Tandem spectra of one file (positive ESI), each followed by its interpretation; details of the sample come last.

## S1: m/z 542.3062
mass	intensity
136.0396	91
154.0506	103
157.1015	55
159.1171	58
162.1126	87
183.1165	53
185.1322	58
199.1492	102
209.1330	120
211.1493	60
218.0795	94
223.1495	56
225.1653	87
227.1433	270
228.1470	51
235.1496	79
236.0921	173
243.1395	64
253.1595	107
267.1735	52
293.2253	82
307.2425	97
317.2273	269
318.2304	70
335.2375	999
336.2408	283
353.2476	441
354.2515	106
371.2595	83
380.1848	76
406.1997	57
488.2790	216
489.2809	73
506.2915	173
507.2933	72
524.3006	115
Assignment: Losses from the precursor: H2O to 524.3006, 2 H2O to 506.2915, 3 H2O to 488.2790. By mass alone: 159.1171 C12H15+, 157.1015 C12H13+, 154.0506 C7H8NO3+. Formula candidates: C31H44NO7+ 0.29. Observed at 325 s.

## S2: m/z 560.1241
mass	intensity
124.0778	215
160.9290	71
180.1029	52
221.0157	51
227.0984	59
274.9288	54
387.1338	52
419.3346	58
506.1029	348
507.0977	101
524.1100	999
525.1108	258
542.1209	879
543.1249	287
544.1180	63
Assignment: Losses from the precursor: H2O to 542.1209, 2 H2O to 524.1100. Observed at 282 s.

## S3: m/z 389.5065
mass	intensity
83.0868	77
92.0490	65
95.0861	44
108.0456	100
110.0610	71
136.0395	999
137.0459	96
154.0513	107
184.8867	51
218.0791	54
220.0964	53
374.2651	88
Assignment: By mass alone: 110.0610 C6H8NO+, 108.0456 C6H6NO+, 92.0490 C6H6N+. Observed at 522 s.

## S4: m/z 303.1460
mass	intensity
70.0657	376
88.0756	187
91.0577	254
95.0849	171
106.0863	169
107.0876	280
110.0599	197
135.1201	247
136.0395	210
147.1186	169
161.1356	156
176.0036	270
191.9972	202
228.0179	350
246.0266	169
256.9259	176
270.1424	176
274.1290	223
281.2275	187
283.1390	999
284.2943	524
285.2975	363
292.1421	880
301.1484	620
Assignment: By mass alone: 106.0863 C4H12NO2+, 88.0756 C4H10NO+, 70.0657 C4H8N+. Commonly read as 70.0657 (proline immonium), though other structures fit. Observed at 367 s.

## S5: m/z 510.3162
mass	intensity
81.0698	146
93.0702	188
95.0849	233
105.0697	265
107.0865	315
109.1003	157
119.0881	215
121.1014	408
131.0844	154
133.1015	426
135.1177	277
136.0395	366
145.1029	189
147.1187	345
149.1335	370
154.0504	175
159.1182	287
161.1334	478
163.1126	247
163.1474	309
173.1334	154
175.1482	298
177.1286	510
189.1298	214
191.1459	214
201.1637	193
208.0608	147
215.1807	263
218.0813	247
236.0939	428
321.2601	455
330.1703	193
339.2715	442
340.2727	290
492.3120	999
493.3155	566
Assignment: Losses from the precursor: H2O to 492.3120. By mass alone: 173.1334 C13H17+, 163.1126 C11H15O+, 161.1334 C12H17+, 159.1182 C12H15+, 149.1335 C11H17+, 135.1177 C10H15+, 133.1015 C10H13+, 121.1014 C9H13+, 107.0865 C8H11+, 105.0697 C8H9+, 93.0702 C7H9+, 81.0698 C6H9+. Observed at 318 s.

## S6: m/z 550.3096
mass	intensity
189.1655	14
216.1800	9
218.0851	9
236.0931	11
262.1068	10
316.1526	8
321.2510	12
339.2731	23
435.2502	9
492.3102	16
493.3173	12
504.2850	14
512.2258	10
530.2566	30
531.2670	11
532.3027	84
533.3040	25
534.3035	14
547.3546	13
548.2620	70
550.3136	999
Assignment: Best ion formula, uncertain: C31H45NNaO6+. Observed at 352 s.

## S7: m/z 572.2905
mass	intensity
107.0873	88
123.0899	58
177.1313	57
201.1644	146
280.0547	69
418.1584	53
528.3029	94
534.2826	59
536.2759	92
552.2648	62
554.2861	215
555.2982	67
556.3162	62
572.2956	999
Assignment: Losses from the precursor: H2O to 554.2861, 2 H2O to 536.2759. Observed at 351 s.

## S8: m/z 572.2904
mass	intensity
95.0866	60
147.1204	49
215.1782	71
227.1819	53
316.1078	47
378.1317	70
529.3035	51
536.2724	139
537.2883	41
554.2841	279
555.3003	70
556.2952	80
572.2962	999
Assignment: Losses from the precursor: H2O to 554.2841, 2 H2O to 536.2724. By mass alone: 95.0866 C7H11+. Observed at 384 s.

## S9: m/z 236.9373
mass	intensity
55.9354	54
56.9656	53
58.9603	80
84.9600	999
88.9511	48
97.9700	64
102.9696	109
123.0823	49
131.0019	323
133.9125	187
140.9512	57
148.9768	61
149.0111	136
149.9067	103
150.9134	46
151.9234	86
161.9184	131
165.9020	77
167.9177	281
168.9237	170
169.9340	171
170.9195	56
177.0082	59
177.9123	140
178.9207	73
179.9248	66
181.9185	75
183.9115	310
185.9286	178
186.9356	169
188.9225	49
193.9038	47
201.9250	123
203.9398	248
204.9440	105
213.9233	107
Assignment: Reads as inorganic or metal-containing ion. (p = 0.65). Observed at 821 s.

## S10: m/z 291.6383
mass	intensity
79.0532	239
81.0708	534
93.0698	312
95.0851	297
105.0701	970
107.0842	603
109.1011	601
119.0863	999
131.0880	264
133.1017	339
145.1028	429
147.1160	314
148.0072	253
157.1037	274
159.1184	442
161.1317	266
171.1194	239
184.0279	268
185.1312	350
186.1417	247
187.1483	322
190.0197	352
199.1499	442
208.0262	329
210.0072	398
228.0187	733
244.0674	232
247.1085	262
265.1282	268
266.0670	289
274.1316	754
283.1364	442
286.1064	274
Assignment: By mass alone: 81.0708 C6H9+. Observed at 343 s.

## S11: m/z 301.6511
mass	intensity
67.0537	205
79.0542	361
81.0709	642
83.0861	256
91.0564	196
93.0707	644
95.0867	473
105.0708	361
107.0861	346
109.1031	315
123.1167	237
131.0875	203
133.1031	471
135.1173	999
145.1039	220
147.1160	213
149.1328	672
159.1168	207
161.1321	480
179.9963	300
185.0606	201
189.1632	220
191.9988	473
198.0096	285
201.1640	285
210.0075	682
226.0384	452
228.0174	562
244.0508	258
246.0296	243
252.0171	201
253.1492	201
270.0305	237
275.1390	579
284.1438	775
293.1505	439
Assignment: By mass alone: 95.0867 C7H11+, 93.0707 C7H9+, 83.0861 C6H11+, 81.0709 C6H9+, 79.0542 C6H7+, 67.0537 C5H7+. Observed at 382 s.

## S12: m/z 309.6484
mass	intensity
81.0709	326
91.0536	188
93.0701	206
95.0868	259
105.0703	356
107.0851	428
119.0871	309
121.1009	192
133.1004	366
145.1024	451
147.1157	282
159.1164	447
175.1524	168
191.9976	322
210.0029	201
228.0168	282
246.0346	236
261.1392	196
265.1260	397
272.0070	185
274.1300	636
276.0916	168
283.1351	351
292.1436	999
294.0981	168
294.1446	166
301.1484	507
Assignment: By mass alone: 107.0851 C8H11+, 105.0703 C8H9+, 93.0701 C7H9+, 81.0709 C6H9+. Observed at 341 s.

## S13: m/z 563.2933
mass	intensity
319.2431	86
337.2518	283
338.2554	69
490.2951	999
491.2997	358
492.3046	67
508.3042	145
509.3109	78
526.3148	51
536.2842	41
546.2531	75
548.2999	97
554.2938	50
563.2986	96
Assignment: Unknown. Observed at 342 s.

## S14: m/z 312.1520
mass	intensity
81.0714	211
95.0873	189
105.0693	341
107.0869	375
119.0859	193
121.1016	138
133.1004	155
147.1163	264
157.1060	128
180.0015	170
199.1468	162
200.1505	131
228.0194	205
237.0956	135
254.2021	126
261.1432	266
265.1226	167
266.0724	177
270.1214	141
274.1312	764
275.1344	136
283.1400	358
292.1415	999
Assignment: By mass alone: 121.1016 C9H13+, 119.0859 C9H11+, 105.0693 C8H9+. Observed at 346 s.

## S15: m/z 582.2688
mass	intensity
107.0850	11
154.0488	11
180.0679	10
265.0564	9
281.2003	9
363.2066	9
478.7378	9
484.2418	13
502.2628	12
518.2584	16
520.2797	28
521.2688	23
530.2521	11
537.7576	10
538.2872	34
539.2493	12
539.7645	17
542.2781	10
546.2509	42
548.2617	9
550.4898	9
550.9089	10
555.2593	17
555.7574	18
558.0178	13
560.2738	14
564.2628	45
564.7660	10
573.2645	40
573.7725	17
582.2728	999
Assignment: Losses from the precursor: H2O to 564.2628, 2 H2O to 546.2509, CH2O2 + H2O to 518.2584. By mass alone: 107.0850 C8H11+. Observed at 341 s.

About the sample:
Species: Homo sapiens
MS platform: maXis
Sample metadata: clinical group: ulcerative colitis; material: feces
Study: IBD 200 Human Fecal and Serum Samples 020520
MassIVE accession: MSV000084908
